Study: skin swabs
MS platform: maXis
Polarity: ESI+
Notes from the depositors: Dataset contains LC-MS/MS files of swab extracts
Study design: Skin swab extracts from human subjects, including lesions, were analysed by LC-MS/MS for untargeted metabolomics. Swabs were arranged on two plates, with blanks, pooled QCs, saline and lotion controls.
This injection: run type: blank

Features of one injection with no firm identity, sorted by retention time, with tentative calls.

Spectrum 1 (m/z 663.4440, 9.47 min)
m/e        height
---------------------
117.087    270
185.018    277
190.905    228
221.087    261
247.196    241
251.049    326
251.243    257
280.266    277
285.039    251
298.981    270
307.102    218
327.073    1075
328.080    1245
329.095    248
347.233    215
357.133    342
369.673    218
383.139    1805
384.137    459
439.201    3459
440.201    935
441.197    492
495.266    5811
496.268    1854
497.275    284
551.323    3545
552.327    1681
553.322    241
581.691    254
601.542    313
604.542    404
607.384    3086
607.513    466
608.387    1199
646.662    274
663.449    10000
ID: Precursor loses C4H8 to 607.384. [M+H]+ of C42H63O4P, probably Tris(2,4-di-tert-butylphenyl)phosphate, CC(C)(C)c1ccc(OP(=O)(Oc2ccc(C(C)(C)C)cc2C(C)(C)C)Oc2ccc(C(C)(C)C)cc2C(C)(C)C)c(C(C)(C)C)c1. Likely class: Organic phosphoric acids and derivatives.
Ranked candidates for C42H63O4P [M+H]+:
  Tris(2,4-di-tert-butylphenyl)phosphate, CC(C)(C)c1ccc(OP(=O)(Oc2ccc(C(C)(C)C)cc2C(C)(C)C)Oc2ccc(C(C)(C)C)cc2C(C)(C)C)c(C(C)(C)C)c1: 81%
  other: 19%

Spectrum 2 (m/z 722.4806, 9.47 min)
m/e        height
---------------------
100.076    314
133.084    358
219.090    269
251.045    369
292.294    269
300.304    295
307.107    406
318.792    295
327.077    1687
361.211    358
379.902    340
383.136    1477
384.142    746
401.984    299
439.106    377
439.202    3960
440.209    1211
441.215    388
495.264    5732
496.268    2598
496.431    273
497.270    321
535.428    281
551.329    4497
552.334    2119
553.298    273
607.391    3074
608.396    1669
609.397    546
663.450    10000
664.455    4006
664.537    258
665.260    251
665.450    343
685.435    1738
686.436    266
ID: Tentative composition C44H69NO5P+.

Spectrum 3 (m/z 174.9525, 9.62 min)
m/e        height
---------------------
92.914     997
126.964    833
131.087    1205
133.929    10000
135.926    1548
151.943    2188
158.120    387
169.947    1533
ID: Reads as inorganic or metal-containing ion. This scan alone may not settle the call.

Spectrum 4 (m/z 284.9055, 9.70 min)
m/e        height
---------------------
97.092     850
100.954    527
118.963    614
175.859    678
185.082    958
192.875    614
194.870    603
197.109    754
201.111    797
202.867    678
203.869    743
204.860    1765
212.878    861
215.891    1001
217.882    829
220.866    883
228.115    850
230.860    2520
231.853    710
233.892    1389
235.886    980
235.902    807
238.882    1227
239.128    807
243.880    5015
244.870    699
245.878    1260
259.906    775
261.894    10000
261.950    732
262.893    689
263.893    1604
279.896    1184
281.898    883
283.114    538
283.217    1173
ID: Reads as inorganic or metal-containing ion. This scan alone may not settle the call.

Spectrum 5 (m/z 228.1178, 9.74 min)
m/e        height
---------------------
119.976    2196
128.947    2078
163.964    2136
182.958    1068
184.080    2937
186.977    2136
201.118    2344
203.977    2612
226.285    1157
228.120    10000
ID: Tentative composition C9H19NNaO4+. This ion alone may not settle the call. Much of the strong signal is not assigned to this ion.

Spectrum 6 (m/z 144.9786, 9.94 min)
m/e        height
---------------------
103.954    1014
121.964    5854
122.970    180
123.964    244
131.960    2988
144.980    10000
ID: Reads as inorganic or metal-containing ion.

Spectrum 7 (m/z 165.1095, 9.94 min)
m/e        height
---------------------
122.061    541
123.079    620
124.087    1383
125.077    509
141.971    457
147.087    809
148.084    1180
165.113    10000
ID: Precursor loses NH3 to 148.084. Tentative composition C6H14N4Na+. This scan alone may not settle the call.

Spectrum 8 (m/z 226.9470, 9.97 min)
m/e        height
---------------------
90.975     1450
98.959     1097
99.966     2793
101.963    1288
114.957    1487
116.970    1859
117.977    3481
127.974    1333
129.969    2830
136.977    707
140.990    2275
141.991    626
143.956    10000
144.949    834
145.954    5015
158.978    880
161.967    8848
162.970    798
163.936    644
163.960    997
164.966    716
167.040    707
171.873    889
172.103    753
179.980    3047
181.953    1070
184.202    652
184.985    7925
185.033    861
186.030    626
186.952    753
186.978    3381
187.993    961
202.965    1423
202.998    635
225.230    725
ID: Reads as inorganic or metal-containing ion.

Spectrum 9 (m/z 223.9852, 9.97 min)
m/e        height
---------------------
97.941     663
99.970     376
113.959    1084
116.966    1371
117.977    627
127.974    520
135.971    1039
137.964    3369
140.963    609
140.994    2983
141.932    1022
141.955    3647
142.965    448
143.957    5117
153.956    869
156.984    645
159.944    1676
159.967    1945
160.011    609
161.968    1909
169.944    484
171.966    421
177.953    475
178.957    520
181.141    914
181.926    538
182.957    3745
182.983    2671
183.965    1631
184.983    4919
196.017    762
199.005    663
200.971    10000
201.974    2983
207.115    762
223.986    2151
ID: Reads as inorganic or metal-containing ion. This scan alone may not settle the call.

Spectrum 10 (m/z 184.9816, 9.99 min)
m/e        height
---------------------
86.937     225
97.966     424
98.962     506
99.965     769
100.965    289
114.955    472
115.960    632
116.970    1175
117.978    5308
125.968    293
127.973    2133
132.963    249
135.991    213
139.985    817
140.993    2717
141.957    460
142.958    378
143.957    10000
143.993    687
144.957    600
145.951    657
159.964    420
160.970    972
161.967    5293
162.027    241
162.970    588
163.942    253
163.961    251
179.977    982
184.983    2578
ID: Reads as inorganic or metal-containing ion.

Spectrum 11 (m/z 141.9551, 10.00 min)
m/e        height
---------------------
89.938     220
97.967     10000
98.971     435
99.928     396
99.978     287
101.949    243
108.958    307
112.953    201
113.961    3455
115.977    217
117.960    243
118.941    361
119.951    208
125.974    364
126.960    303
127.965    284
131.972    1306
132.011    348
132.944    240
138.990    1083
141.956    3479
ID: Reads as inorganic or metal-containing ion.

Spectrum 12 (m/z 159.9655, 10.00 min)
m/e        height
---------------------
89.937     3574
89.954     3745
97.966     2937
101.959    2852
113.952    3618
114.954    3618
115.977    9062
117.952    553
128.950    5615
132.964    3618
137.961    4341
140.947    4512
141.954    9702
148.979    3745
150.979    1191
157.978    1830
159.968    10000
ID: Reads as inorganic or metal-containing ion. This scan alone may not settle the call.
